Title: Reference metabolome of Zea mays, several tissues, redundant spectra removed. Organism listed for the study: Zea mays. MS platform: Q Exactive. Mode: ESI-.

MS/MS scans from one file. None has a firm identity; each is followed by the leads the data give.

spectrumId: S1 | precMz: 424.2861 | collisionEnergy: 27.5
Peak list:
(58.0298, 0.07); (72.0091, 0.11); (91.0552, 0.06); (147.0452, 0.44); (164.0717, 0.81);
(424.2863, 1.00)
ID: Tentatively the lipid FA 18:3 amide of phenylalanine (C27H39NO3, [M-H]-).
Peaks: 424.2863 C27H38NO3- (precursor); 164.0717 C9H10NO2-; 147.0452 C9H7O2-; 91.0552 C7H7-; 72.0091 C2H2NO2-; 58.0298 C2H4NO-

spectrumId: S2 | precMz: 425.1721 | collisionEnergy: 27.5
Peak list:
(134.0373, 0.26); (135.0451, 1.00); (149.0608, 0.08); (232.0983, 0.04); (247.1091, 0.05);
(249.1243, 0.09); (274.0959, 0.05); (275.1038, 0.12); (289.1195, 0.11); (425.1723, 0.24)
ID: Ion formula probably C23H25N2O6-.
Peaks: 425.1723 C23H25N2O6- (precursor); 289.1195 C15H17N2O4-; 275.1038 C14H15N2O4-; 249.1243 C13H17N2O3-; 247.1091 C13H15N2O3-; 149.0608 C9H9O2-; 135.0451 C8H7O2-; 134.0373 C8H6O2-•

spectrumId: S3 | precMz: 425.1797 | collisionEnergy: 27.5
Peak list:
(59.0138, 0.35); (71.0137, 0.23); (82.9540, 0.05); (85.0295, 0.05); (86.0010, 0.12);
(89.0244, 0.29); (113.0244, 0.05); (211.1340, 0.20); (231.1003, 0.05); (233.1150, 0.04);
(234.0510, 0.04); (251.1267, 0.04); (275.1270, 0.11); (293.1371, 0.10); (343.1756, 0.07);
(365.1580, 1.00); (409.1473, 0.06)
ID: Precursor loses C2H4O2 to 365.1580, C5H8O4 to 293.1371. Small ions: 89.0244 C3H5O3-, 85.0295 C4H5O2-, 71.0137 C3H3O2-, 59.0138 C2H3O2-. Often a marker: 89.0244 (lactate); isomers are possible.

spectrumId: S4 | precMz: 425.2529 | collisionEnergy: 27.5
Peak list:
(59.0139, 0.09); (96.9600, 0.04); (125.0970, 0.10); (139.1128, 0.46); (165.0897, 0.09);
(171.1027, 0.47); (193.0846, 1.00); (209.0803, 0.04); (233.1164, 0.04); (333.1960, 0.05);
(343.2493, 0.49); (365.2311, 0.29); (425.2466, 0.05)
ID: Precursor loses C2H4O2 to 365.2311. Small ions: 171.1027 C9H15O3-, 139.1128 C9H15O-, 125.0970 C8H13O-, 59.0139 C2H3O2-.

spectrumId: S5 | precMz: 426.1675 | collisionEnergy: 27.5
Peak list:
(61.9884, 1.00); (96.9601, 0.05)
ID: Ranked ion formulas (unconfirmed): C20H29NO7P- (81% of fragment height).

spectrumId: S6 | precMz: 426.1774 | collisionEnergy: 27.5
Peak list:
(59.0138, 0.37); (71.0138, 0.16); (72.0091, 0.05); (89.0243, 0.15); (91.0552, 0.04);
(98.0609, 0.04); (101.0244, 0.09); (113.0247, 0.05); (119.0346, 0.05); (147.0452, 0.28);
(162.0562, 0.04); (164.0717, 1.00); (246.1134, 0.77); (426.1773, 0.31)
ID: Ion formula probably C20H28NO9-.
Peaks: 426.1773 C20H28NO9- (precursor); 246.1134 C14H16NO3-; 164.0717 C9H10NO2-; 162.0562 C9H8NO2-; 147.0452 C9H7O2-; 119.0346 C4H7O4-; 113.0247 C5H5O3-; 101.0244 C4H5O3-; 89.0243 C3H5O3-; 72.0091 C2H2NO2-; 71.0138 C3H3O2-; 59.0138 C2H3O2-

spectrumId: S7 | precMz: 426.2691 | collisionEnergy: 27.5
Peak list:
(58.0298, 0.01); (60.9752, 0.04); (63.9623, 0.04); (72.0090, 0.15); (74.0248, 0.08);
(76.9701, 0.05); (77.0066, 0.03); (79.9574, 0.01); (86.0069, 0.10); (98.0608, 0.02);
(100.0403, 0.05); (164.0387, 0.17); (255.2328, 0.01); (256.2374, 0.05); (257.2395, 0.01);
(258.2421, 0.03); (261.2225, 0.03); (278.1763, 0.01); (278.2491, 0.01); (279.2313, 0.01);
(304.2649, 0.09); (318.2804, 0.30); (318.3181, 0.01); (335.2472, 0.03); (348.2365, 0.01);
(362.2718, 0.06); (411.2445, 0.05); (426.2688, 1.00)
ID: Ion formula probably C23H40NO4S-.
Peaks: 426.2688 C23H40NO4S- (precursor); 411.2445 C22H37NO4S-•; 348.2365 C21H34NOS- loss of C2H6O3; 318.2804 C21H36NO-; 304.2649 C20H34NO-; 261.2225 C18H29O-; 255.2328 C16H31O2-; 164.0387 C5H10NO3S-; 100.0403 C4H6NO2-; 98.0608 C5H8NO-; 86.0069 C3H4NS-; 77.0066 C2H5OS-; 76.9701 CHO2S-; 74.0248 C2H4NO2-; 72.0090 C2H2NO2-; 60.9752 CHOS-

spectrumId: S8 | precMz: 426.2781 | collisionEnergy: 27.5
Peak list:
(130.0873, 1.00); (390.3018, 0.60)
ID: C24H41ClNO3-; most likely C24H41NO3 as [M+Cl]-. No structure assigned.
Peaks: 390.3018 C24H40NO3- loss of HCl; 130.0873 C6H12NO2-

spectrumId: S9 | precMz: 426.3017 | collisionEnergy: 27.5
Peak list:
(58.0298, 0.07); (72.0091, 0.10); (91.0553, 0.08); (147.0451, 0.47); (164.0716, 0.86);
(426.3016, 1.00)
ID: Tentatively the lipid FA 18:2 amide of phenylalanine (C27H41NO3, [M-H]-).
Peaks: 426.3016 C27H40NO3- (precursor); 164.0716 C9H10NO2-; 147.0451 C9H7O2-; 91.0553 C7H7-; 72.0091 C2H2NO2-; 58.0298 C2H4NO-

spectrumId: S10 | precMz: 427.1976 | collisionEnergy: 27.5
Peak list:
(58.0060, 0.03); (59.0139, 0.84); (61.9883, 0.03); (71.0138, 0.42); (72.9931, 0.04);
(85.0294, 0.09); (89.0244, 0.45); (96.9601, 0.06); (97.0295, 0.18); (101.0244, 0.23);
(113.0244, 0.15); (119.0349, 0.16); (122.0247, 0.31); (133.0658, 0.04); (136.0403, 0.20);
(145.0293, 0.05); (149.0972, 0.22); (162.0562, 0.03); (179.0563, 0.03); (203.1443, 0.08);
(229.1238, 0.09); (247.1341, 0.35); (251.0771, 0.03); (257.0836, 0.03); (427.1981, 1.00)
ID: C21H31O9-; most likely C21H32O9 as [M-H]-. No structure assigned.
Peaks: 427.1981 C21H31O9- (precursor); 247.1341 C15H19O3-; 229.1238 C15H17O2-; 203.1443 C14H19O-; 149.0972 C10H13O-; 145.0293 C9H5O2-; 133.0658 C9H9O-; 119.0349 C4H7O4-; 113.0244 C5H5O3-; 101.0244 C4H5O3-; 97.0295 C5H5O2-; 89.0244 C3H5O3-; 85.0294 C4H5O2-; 72.9931 C2HO3-; 71.0138 C3H3O2-; 59.0139 C2H3O2-

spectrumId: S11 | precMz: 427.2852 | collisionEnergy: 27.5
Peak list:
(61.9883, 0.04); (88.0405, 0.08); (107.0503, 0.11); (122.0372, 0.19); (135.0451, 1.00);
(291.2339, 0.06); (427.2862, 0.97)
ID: C27H39O4-; most likely C27H40O4 as [M-H]-. No structure assigned.
Possible structures for C27H40O4 [M-H]- (probability): 8% CC(C)=CC(O)C(=O)C(C)CCCC(C)=CCCC1(C)CCc2cc(O)cc(C)c2O1; 8% Sargachromanol H, CC(=CCCC1(C)CCc2cc(O)cc(C)c2O1)CC=CC(C)C(=O)C(O)CC(C)C; 3% CCC(C(=CCCC(C)=CCCC(C)=CCc1cc(O)cc(C)c1O)C(=O)O)C(C)C; 3% CC(=CCCC1(C)CCc2cc(O)cc(C)c2O1)CCCC(C)C(=O)C(=O)CC(C)C (in silico); 78% something else
Peaks: 427.2862 C27H39O4- (precursor); 135.0451 C8H7O2-; 122.0372 C7H6O2-•; 107.0503 C7H7O-

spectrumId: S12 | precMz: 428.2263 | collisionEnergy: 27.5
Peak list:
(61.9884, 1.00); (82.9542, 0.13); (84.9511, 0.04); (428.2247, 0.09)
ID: Ranked ion formulas (unconfirmed): C25H34NO3S- (55% of fragment height).

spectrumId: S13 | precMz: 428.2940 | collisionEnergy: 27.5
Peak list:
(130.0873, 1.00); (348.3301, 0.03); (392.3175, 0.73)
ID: Tentatively the lipid FA 18:2 amide of leucine (C24H43NO3, [M+Cl]-).
Peaks: 392.3175 C24H42NO3- loss of HCl; 130.0873 C6H12NO2-

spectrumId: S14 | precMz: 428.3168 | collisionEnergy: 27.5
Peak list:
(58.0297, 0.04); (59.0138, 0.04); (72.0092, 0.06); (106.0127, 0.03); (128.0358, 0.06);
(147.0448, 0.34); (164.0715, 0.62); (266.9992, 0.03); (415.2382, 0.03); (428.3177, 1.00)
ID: Tentatively the lipid FA 18:1 amide of phenylalanine (C27H43NO3, [M-H]-).
Peaks: 428.3177 C27H42NO3- (precursor); 164.0715 C9H10NO2-; 147.0448 C9H7O2-; 128.0358 C5H6NO3-; 72.0092 C2H2NO2-; 59.0138 C2H3O2-; 58.0297 C2H4NO-

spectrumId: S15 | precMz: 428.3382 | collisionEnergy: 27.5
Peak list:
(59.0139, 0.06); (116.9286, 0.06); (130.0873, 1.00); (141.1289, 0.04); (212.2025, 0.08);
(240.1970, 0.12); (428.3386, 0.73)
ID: Ion formula probably C24H46NO5-.
Peaks: 428.3386 C24H46NO5- (precursor); 240.1970 C14H26NO2-; 212.2025 C13H26NO-; 141.1289 C9H17O-; 130.0873 C6H12NO2-; 59.0139 C2H3O2-

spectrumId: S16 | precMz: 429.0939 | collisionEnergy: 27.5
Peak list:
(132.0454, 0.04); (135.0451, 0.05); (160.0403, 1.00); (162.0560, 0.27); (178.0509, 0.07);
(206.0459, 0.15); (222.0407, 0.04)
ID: Ranked ion formulas (unconfirmed): C20H17N2O9- (97% of fragment height). If right, neutral C20H18N2O9, [M-H]-. Assuming C20H17N2O9-: fragment formulas: 206.0459 C10H8NO4-, 178.0509 C9H8NO3-, 162.0560 C9H8NO2-, 160.0403 C9H6NO2-, 135.0451 C8H7O2-, 132.0454 C8H6NO-.
